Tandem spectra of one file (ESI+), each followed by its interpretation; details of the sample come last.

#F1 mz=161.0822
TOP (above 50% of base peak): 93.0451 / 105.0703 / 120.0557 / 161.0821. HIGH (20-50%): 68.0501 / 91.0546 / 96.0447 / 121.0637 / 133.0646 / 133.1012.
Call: Ion formula probably C8H9N4+. RT 0.1 min.
Fragment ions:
68.0501 C4H6N+ loss of C4H3N3
93.0451 C5H5N2+ loss of C3H4N2
120.0557 C6H6N3+ loss of C2H3N
121.0637 C6H7N3+•
133.0646 C7H7N3+•
161.0821 precursor

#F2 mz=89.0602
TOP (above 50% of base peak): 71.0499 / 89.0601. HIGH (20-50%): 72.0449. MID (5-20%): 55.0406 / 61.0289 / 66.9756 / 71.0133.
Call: Mass differences fit H2O to 71.0499, C2H4 to 61.0289. By mass alone: 71.0499 C4H7O+, 61.0289 C2H5O2+. No formula scored well. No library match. RT 0.2 min.

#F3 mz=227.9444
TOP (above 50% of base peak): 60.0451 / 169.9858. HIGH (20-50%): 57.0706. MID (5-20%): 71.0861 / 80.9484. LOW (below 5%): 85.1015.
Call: No formula scored well. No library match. RT 0.3 min.

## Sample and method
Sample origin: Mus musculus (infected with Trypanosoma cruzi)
Acquired on: Q Exactive
Treatment: benznidazole
Method: polar C18, positive mode, Q Exactive
Extract: methanol (100%)
Health: chronic Chagas disease
Latitude and longitude as deposited: 35.19 N, 97.44 W
Material: blood plasma
Dataset: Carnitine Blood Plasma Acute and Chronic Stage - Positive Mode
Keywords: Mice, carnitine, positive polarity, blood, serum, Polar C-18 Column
